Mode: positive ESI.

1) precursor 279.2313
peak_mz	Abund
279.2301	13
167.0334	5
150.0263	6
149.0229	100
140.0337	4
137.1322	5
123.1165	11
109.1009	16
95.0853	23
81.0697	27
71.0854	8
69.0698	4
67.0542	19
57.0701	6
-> Ion formula C18H31O2+; adduct and structure open. RT 558 s.

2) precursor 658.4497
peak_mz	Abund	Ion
437.2154	49
381.1530	60
335.1476	44	C18H23O6+
325.0906	83	C15H17O8+
317.1371	69	C18H21O5+
307.0802	75	C15H15O7+
279.0854	76	C14H15O6+
275.1268	39	C16H19O4+
263.0906	100	C14H15O5+
261.0750	73	C14H13O5+
235.0957	44	C13H15O4+
233.0801	78	C13H13O4+
219.0645	82	C12H11O4+
217.0852	34	C13H13O3+
-> Tentative composition C35H64NO10+. RT 558 s.

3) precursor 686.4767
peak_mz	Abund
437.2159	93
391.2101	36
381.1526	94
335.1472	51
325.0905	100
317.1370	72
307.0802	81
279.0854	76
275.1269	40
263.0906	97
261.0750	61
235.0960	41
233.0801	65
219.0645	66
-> Unassigned. RT 559 s.

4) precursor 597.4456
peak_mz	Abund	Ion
597.4468	100	C36H62NaO5+ (precursor)
579.4341	5
320.2255	3
319.2234	36	C18H32NaO3+
306.2778	13
301.2124	3	C18H30NaO2+
184.1692	19
109.1008	3	C8H13+
95.0853	5	C7H11+
93.0696	3	C7H9+
83.0852	2	C6H11+
81.0697	6	C6H9+
69.0698	3	C5H9+
67.0542	3	C5H7+
-> Tentative composition C36H62NaO5+. RT 559 s.
Ranked candidates for C36H62O5 [M+Na]+: CCC=CCC=CCC(O)CCCCCCCCC(=O)OC(CC=CCC=CCC)CCCCCCCCC(=O)O (0.09); CCCCCC1OC1CC=CCCCCCCCC(=O)OC(=O)CCCCCCCC=CCC1OC1CCCCC (in silico) (0.07); CCC=CCCC(O)CC=CCCCCCCCC(=O)OC(CC=CCCCCCCCC(=O)O)CCC=CCC (0.03); none of these (0.81)

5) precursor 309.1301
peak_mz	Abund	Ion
309.1297	100	C14H22NaO6+ (precursor)
245.2259	1
123.1163	2	C9H15+
109.1008	4	C8H13+
97.1009	4	C7H13+
95.0853	5	C7H11+
83.0852	4	C6H11+
81.0697	5	C6H9+
71.0855	2	C5H11+
69.0697	3	C5H9+
67.0542	2	C5H7+
59.0492	2	C3H7O+
57.0700	3	C4H9+
55.0544	2	C4H7+
-> C14H22NaO6+; most likely C14H22O6 as [M+Na]+. No structure assigned. RT 561 s.

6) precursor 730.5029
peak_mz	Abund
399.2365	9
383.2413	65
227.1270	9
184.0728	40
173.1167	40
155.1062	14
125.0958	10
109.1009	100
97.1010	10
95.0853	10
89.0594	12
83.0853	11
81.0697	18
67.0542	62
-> Ranked ion formulas (unconfirmed): C46H68NO6+, score 0.27. Fragments with one fitting formula: 173.1167 C9H17O3+, 155.1062 C9H15O2+, 125.0958 C8H13O+, 109.1009 C8H13+, 97.1010 C7H13+, 95.0853 C7H11+, 89.0594 C4H9O2+, 83.0853 C6H11+, 81.0697 C6H9+, 67.0542 C5H7+. RT 561 s.

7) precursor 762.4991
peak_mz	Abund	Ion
458.2346	9
457.2311	70	C21H39NaO7P+
439.2206	6	C21H37NaO6P+
426.2363	9	C20H38NNaO5P+
337.2725	15	C21H37O3+
306.2784	4	C20H36NO+
195.0024	8	C3H9NaO6P+
186.0773	11
185.0764	20
184.0729	100
124.9994	5
120.9658	18
86.0962	10	C5H12N+
81.0696	5	C6H9+
-> Tentative composition C41H74NNaO8P+. A better scan would help confirm this. RT 561 s.

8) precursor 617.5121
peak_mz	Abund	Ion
617.5099	100	C39H69O5+ (precursor)
599.5020	16	C39H67O4+ (H2O lost)
135.1165	20	C10H15+
123.1166	17	C9H15+
121.1009	22	C9H13+
109.1009	26	C8H13+
107.0853	17	C8H11+
97.1010	16	C7H13+
95.0853	45	C7H11+
93.0697	17	C7H9+
83.0853	21	C6H11+
81.0697	48	C6H9+
69.0698	24	C5H9+
67.0542	30	C5H7+
-> Tentative composition C39H69O5+. RT 562 s.

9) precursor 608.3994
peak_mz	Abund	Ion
608.3997	36	C31H54N5O7+ (precursor)
481.3003	64	C24H41N4O6+
465.1302	100
453.3055	78	C23H41N4O5+
412.1553	53
368.2546	15
271.1644	15	C13H23N2O4+
213.1591	14	C11H21N2O2+
194.1171	97	C11H16NO2+
175.1072	15	C7H15N2O3+
157.0967	42	C7H13N2O2+
114.0546	50	C5H8NO2+
100.1118	22	C6H14N+
58.0653	23	C3H8N+
-> C31H54N5O7+; most likely C31H53N5O7 as [M+H]+. No structure assigned. RT 563 s.
Ranked candidates for C31H53N5O7 [M+H]+: CCC(C)C1NC(=O)C2CCCN2C(=O)C(C(C)CC)OC(=O)CCNC(=O)C(C)N(C)C(=O)C(C(C)CC)N(C)C1=O (0.10); CCC(C)C1N=C(O)C2CCCN2C(=O)C(CC(C)C)OC(=O)CCN=C(O)C(C)N(C)C(=O)C(C(C)CC)N(C)C1=O (0.05); none of these (0.85)

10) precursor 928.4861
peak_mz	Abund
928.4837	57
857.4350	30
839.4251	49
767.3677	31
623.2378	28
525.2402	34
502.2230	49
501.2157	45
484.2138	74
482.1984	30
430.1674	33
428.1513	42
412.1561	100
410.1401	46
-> No confident match or formula. RT 564 s.

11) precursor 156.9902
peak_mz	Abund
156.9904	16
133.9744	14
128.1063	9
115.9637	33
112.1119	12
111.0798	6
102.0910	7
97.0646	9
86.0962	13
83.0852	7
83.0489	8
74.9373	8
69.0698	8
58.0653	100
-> Unassigned. RT 564 s.

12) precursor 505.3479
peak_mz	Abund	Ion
505.3477	22	C28H50NaO6+ (precursor)
489.3098	3
445.3681	7
445.3251	8
433.2490	6
377.1863	16
321.1238	9
311.2934	100	C20H39O2+
265.0624	3
95.0854	3
73.0282	5	C3H5O2+
57.0701	3
-> Tentative composition C28H50NaO6+. RT 565 s.

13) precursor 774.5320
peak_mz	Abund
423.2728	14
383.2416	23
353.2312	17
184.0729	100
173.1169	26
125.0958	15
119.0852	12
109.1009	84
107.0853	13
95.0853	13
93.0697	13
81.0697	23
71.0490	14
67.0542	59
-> Fragments with one fitting formula: 173.1169 C9H17O3+, 125.0958 C8H13O+, 119.0852 C9H11+, 109.1009 C8H13+, 107.0853 C8H11+, 95.0853 C7H11+, 93.0697 C7H9+, 81.0697 C6H9+, 71.0490 C4H7O+, 67.0542 C5H7+. RT 565 s.

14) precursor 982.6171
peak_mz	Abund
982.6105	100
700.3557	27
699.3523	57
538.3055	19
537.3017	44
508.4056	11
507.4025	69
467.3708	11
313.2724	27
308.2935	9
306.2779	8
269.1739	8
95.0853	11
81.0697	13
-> Fragments with one fitting formula: 95.0853 C7H11+, 81.0697 C6H9+. RT 565 s.

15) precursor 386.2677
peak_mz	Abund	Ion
386.2674	75	C24H36NO3+ (precursor)
369.2605	9
368.2571	53	C24H34NO2+ (H2O lost)
215.1102	6
214.1067	100
199.1476	9	C15H19+
196.1327	25	C11H18NO2+
196.0962	9	C10H14NO3+
191.1789	15	C14H23+
182.1171	8	C10H16NO2+
175.1476	10	C13H19+
173.1320	30	C13H17+
170.1170	47	C9H16NO2+
95.0853	7	C7H11+
-> C24H36NO3+; most likely C24H35NO3 as [M+H]+. No structure assigned. RT 566 s.

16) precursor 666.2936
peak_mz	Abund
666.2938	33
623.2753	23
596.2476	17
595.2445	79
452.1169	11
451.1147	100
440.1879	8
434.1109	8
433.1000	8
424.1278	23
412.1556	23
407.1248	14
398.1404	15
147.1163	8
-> Fragments with one fitting formula: 147.1163 C11H15+. RT 566 s.

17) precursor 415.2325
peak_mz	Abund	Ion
399.2712	33
398.2676	72
380.2576	14
304.1646	24	C16H22N3O3+
238.1545	17	C12H20N3O2+
219.1122	13	C12H15N2O2+
214.1069	14	C10H16NO4+
200.0913	100	C9H14NO4+
168.1015	29	C9H14NO2+
156.1015	30	C8H14NO2+
143.0811	59	C6H11N2O2+
134.0961	100	C9H12N+
115.0863	20	C5H11N2O+
58.0653	36	C3H8N+
-> [M+H]+ of C22H30N4O4; probably Tentoxin, CC(C)CC1NC(=O)C(C)N(C)C(=O)CNC(=O)C(=Cc2ccccc2)N(C)C1=O or a near isomer. RT 569 s.
Ranked candidates for C22H30N4O4 [M+H]+: Tentoxin, CC(C)CC1NC(=O)C(C)N(C)C(=O)CNC(=O)C(=Cc2ccccc2)N(C)C1=O (0.25); none of these (0.75)

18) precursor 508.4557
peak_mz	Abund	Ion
491.4290	15	C28H59O6+ (NH3 lost)
239.1483	16	C10H23O6+
133.0856	46
97.1009	11	C7H13+
95.0854	17	C7H11+
93.0697	13	C7H9+
89.0595	100
85.1010	27	C6H13+
83.0853	16	C6H11+
81.0697	27	C6H9+
71.0854	44	C5H11+
69.0698	15	C5H9+
67.0542	18	C5H7+
57.0700	46	C4H9+
-> C28H62NO6+; most likely C28H58O6 as [M+NH4]+. No structure assigned. RT 569 s.
Ranked candidates for C28H58O6 [M+NH4]+: 2-[2-[2-[2-(2-octadecoxyethoxy)ethoxy]ethoxy]ethoxy]ethanol, CCCCCCCCCCCCCCCCCCOCCOCCOCCOCCOCCO (0.49); none of these (0.51)

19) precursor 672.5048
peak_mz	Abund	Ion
637.4647	21	C37H65O8+ (H2O + NH3 lost)
483.3667	24	C28H51O6+
467.3716	31	C28H51O5+
399.2363	59	C21H35O7+
381.2259	30
227.1272	100	C12H19O4+
189.1116	50	C9H17O4+
173.1168	17	C9H17O3+
125.0958	45	C8H13O+
109.1009	52	C8H13+
97.1010	32	C7H13+
95.0853	14	C7H11+
83.0853	14	C6H11+
67.0542	28	C5H7+
-> Tentative composition C37H70NO9+. RT 570 s.

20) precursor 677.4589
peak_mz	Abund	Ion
677.4564	100	C37H66NaO9+ (precursor)
635.2950	6
607.2641	19
505.3481	9	C28H50NaO6+
489.3535	12	C28H50NaO5+
463.1350	20
436.1476	5
421.2184	13	C21H34NaO7+
410.1602	7
227.1270	5	C12H19O4+
211.0934	7	C9H16NaO4+
195.0988	8	C9H16NaO3+
125.0957	4	C8H13O+
109.1009	7	C8H13+
-> Ion formula C37H66NaO9+; adduct and structure open. RT 570 s.

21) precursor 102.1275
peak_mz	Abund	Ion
102.1275	100	C6H16N+ (precursor)
85.0646	1
85.0282	2
84.0806	2
74.0962	12	C4H12N+ (C2H4 lost)
74.0599	1
72.0806	2	C4H10N+ (C2H6 lost)
60.0638	1
60.0557	3
60.0444	1
59.0605	4
58.0652	5	C3H8N+ (C3H8 lost)
57.0700	10	C4H9+ (C2H7N lost)
56.0496	1
-> Tentatively Triethylamine, CCN(CC)CC (C6H15N, [M+H]+). Class: Organonitrogen compounds. RT 572 s.
Ranked candidates for C6H15N [M+H]+: Triethylamine, CCN(CC)CC (0.61); N,N-dimethylbutylamine, CCCCN(C)C (0.04); hexylamine, CCCCCCN (0.03); none of these (0.32)

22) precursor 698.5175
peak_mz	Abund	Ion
663.4805	24	C39H67O8+ (H2O + NH3 lost)
509.3819	32	C30H53O6+
493.3871	33	C30H53O5+
491.3712	13	C30H51O5+
399.2362	50	C21H35O7+
227.1271	100	C12H19O4+
189.1116	41	C9H17O4+
173.1167	16	C9H17O3+
125.0957	41	C8H13O+
109.1009	48	C8H13+
97.1009	30	C7H13+
83.0853	16	C6H11+
81.0697	13	C6H9+
67.0542	30	C5H7+
-> Tentative composition C39H72NO9+. RT 572 s.

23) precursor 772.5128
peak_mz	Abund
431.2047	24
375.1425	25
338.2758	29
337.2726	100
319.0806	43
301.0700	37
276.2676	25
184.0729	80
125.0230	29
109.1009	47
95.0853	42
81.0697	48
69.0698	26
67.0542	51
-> Fragments with one fitting formula: 125.0230 C6H5O3+, 109.1009 C8H13+, 95.0853 C7H11+, 81.0697 C6H9+, 69.0698 C5H9+, 67.0542 C5H7+. RT 576 s.

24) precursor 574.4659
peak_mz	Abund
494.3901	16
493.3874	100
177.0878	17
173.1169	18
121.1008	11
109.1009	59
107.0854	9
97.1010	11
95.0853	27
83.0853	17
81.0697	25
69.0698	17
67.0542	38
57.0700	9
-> Ranked ion formulas (unconfirmed): C32H64NO7+, score 0.76. Assuming C32H64NO7+: fragment formulas: 493.3874 C30H53O5+, 173.1169 C9H17O3+, 121.1008 C9H13+, 109.1009 C8H13+, 107.0854 C8H11+, 97.1010 C7H13+, 95.0853 C7H11+, 83.0853 C6H11+, 81.0697 C6H9+, 69.0698 C5H9+, 67.0542 C5H7+, 57.0700 C4H9+. RT 577 s.

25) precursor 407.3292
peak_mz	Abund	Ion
407.3323	14	C29H43O+ (precursor)
375.3033	22	C28H39+ (CH4O lost)
251.1787	59	C19H23+
249.1633	14	C19H21+
209.1319	24	C16H17+
197.1320	16	C15H17+
195.1165	18	C15H15+
157.1007	23	C12H13+
155.0851	26	C12H11+
154.0494	14
83.0853	29	C6H11+
81.0697	11	C6H9+
69.0698	100	C5H9+
57.0700	17	C4H9+
-> Tentative composition C29H43O+. RT 578 s.
Ranked candidates for C29H46O3 [M+H-2H2O]+: COC1C=C2C(=CCC3(C)C2CCC3C(C)C=CC(C)C(C)C)C2(C)CCC(O)CC12O (0.17); none of these (0.83)

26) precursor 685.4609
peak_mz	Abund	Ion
685.4614	100	C39H66NaO8+ (precursor)
514.3568	5
513.3534	31	C30H50NaO5+
491.3712	7	C30H51O5+
405.2234	21	C21H34NaO6+
309.1518	6
308.1484	6
195.0987	13	C9H16NaO3+
177.0878	5	C9H14NaO2+
173.1168	7	C9H17O3+
109.1009	25	C8H13+
95.0853	8	C7H11+
81.0697	8	C6H9+
67.0542	16	C5H7+
-> Tentative composition C39H66NaO8+. RT 578 s.

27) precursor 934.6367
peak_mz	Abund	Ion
731.4116	17
675.3486	19
637.2977	21	C36H45O10+
619.2869	19
581.2358	19	C32H37O10+
563.2248	24
527.2985	74	C31H43O7+
471.2358	73	C27H35O7+
415.1734	100	C23H27O7+
219.1736	53	C15H23O+ (piece *Cc1cc(C(C)(C)C)c(O)c(C(C)(C)C)c1)
163.1111	52	C11H15O+
149.0592	19	C9H9O2+
107.0488	23	C7H7O+ hydroxybenzyl
83.0489	29	C5H7O+
-> Likely CC(C)(C)c1cc(CCC(=O)OCC(CO)(COC(=O)CCc2cc(C(C)(C)C)c(O)c(C(C)(C)C)c2)COC(=O)CCc2cc(C(C)(C)C)c(O)c(C(C)(C)C)c2)cc(C(C)(C)C)c1O (C56H84O10, [M+NH4]+). RT 579 s.
Ranked candidates for C56H84O10 [M+NH4]+: CC(C)(C)c1cc(CCC(=O)OCC(CO)(COC(=O)CCc2cc(C(C)(C)C)c(O)c(C(C)(C)C)c2)COC(=O)CCc2cc(C(C)(C)C)c(O)c(C(C)(C)C)c2)cc(C(C)(C)C)c1O (0.75); none of these (0.25)

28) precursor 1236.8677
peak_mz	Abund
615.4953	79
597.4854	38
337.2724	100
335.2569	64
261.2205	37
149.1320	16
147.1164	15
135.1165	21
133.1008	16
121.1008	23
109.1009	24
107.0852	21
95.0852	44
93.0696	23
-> Fragments with one fitting formula: 149.1320 C11H17+, 147.1164 C11H15+, 135.1165 C10H15+, 133.1008 C10H13+, 121.1008 C9H13+, 109.1009 C8H13+, 107.0852 C8H11+, 95.0852 C7H11+, 93.0696 C7H9+. RT 579 s.

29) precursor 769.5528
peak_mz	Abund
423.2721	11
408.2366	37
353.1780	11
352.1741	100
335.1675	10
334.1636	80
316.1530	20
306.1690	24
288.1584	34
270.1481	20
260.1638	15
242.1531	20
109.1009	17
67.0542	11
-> Fragments with one fitting formula: 109.1009 C8H13+, 67.0542 C5H7+. RT 580 s.

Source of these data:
Sample origin: Alternaria
Mass spectrometer: Q Exactive
Material: fungal culture extract
Time: 3 weeks
Method: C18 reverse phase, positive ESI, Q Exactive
Extract: ethyl acetate
Title: Chemical and Genetic Fungal Diversity
